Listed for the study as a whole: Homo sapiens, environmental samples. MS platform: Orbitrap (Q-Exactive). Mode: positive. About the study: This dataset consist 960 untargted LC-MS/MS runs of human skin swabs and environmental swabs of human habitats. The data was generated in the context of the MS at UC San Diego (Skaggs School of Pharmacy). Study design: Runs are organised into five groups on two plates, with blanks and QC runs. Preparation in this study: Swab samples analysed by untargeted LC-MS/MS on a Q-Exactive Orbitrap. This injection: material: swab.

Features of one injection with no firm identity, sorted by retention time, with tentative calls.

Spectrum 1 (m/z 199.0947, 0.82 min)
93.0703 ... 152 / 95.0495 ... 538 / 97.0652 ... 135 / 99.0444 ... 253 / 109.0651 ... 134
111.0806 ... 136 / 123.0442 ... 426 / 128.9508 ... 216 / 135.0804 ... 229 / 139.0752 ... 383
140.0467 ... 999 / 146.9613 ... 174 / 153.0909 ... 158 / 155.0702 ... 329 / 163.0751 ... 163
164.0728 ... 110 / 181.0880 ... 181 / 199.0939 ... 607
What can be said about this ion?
Precursor loses 2 H2O to 163.0751. Small ions: 123.0442 C7H7O2+.

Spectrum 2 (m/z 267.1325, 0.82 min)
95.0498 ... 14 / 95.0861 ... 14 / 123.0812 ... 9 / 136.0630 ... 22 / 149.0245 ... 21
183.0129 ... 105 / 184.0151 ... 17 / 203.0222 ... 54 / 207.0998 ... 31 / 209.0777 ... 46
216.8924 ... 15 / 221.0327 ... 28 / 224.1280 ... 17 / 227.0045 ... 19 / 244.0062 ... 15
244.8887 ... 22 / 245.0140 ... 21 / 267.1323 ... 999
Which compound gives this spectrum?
Precursor loses HNCO to 224.1280. Small ions: 95.0861 C7H11+, 95.0498 C6H7O+.

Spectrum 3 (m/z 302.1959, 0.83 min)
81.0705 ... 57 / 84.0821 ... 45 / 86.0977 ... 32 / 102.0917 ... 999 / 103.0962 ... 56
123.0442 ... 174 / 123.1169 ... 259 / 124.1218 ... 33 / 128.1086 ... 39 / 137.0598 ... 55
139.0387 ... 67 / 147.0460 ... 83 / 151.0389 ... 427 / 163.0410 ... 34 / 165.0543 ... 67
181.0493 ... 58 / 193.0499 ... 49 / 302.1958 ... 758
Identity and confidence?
Main product ions: 151.0389 C8H7O3+, 102.0917 C5H12NO+. Likely CC1(C)CC(OC(=O)CCC(=O)O)CC(C)(C)N1CCO (C15H27NO5, [M+H]+).
Structure candidates for C15H27NO5 [M+H]+, most likely first: CC1(C)CC(OC(=O)CCC(=O)O)CC(C)(C)N1CCO, p=0.71; none of these, p=0.29

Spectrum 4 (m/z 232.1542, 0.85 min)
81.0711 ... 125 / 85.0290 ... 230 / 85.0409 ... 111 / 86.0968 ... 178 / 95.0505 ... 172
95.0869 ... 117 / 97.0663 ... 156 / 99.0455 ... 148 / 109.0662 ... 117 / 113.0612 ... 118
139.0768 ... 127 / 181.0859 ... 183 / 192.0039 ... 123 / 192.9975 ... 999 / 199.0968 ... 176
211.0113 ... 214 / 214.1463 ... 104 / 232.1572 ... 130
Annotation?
Precursor loses C6H10O4 to 86.0968. Best ion formula, uncertain: C11H22NO4+.

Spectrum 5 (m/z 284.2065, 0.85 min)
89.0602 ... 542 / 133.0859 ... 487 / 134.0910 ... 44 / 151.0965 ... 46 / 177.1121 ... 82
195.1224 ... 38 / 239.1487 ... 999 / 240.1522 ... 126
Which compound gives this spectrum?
Precursor loses C2H7N to 239.1487. Assigned ions: 239.1487 C10H23O6+, 151.0965 C6H15O4+, 133.0859 C6H13O3+, 89.0602 C4H9O2+. Tentatively 3,6,9,12,15-Pentaoxaheptadecan-1-ol, CCOCCOCCOCCOCCOCCO (C12H26O6, [M+NH4]+). Likely class: Organooxygen compounds.
Structure candidates for C12H26O6 [M+NH4]+, most likely first: 3,6,9,12,15-Pentaoxaheptadecan-1-ol, CCOCCOCCOCCOCCOCCO, p=0.55; none of these, p=0.45

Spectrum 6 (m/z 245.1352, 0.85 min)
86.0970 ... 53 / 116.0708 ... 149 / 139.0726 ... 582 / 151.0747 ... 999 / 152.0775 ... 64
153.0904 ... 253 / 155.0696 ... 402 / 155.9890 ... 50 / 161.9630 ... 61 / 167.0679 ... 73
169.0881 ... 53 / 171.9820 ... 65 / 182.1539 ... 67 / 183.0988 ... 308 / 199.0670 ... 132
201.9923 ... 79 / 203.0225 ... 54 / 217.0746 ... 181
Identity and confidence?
Best ion formula, uncertain: C10H22NaO5+. Another ion of the same compound would help confirm this.

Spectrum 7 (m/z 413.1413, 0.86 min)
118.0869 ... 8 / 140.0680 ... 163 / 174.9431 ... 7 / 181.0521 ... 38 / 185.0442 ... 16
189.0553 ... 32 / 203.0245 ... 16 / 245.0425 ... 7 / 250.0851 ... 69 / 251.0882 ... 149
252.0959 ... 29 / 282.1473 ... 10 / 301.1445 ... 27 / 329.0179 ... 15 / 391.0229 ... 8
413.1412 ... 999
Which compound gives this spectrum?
Precursor loses C6H10O5 to 251.0882. Ion formula C17H26NaO10+; adduct and structure open. A better scan would help confirm this.

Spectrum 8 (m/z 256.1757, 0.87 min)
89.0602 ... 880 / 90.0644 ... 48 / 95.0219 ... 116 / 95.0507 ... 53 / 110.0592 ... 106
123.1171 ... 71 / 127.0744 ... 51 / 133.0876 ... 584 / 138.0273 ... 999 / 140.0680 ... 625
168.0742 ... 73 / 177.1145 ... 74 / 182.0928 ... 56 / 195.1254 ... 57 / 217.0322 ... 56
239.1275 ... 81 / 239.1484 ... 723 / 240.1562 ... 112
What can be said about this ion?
Best ion formula, uncertain: C10H26NO6+. A better scan would help confirm this.

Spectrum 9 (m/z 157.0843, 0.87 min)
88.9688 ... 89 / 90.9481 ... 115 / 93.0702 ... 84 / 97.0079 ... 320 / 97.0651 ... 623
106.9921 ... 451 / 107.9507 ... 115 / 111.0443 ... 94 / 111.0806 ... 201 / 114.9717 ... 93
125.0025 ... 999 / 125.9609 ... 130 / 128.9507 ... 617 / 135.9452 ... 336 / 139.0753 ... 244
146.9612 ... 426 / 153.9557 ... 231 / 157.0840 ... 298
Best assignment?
Best ion formula, uncertain: C6H14NaO3+. This spectrum alone may not be enough to confirm it. Some main peaks are unassigned, so the spectrum may be mixed.

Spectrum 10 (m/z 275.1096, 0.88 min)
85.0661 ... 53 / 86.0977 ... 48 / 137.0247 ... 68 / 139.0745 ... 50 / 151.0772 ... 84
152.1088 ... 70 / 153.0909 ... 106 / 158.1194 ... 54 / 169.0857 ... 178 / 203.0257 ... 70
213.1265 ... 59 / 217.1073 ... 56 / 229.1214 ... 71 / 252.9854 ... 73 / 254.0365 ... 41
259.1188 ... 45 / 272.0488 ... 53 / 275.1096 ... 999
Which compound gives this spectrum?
Unknown.

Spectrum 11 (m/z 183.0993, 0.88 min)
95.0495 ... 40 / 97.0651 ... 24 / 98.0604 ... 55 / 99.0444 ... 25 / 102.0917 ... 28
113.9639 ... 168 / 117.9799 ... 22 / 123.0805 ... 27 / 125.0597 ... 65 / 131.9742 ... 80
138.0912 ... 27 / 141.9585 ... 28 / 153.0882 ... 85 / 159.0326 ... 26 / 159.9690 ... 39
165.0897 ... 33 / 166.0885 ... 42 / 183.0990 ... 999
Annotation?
Precursor loses H2O to 165.0897, CH2O to 153.0882. Small ions: 125.0597 C7H9O2+, 102.0917 C5H12NO+.

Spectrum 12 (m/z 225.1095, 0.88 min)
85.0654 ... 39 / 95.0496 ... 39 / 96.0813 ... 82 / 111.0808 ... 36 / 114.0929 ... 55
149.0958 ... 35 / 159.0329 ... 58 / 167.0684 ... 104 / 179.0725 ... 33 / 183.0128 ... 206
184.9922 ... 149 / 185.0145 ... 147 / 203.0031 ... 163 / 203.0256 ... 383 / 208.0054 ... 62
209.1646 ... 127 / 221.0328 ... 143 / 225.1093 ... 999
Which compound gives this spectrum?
Best ion formula, uncertain: C10H18NaO4+.

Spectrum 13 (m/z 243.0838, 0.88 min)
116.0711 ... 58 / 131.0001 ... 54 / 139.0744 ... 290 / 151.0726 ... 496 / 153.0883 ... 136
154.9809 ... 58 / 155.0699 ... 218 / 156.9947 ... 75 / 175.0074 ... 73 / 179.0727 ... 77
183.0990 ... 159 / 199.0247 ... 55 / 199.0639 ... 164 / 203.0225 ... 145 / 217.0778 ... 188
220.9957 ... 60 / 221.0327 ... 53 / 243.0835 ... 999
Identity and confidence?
Ion formula C9H16NaO6+; adduct and structure open. Another ion of the same compound would help confirm this.

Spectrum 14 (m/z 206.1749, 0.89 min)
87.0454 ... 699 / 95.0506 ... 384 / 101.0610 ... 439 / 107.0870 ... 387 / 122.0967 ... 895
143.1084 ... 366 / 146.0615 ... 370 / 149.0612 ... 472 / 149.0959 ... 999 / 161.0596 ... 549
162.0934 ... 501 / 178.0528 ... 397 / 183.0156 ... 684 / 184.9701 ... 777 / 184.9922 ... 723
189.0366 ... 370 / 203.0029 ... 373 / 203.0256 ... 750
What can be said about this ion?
Best ion formula, uncertain: C10H24NO3+. Some main peaks are unassigned, so the spectrum may be mixed.

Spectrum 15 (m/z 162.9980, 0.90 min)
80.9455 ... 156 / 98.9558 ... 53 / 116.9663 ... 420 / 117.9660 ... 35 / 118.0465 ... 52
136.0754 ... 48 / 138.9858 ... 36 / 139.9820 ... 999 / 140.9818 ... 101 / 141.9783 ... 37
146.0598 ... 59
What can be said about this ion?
Reads as inorganic or metal-containing ion.
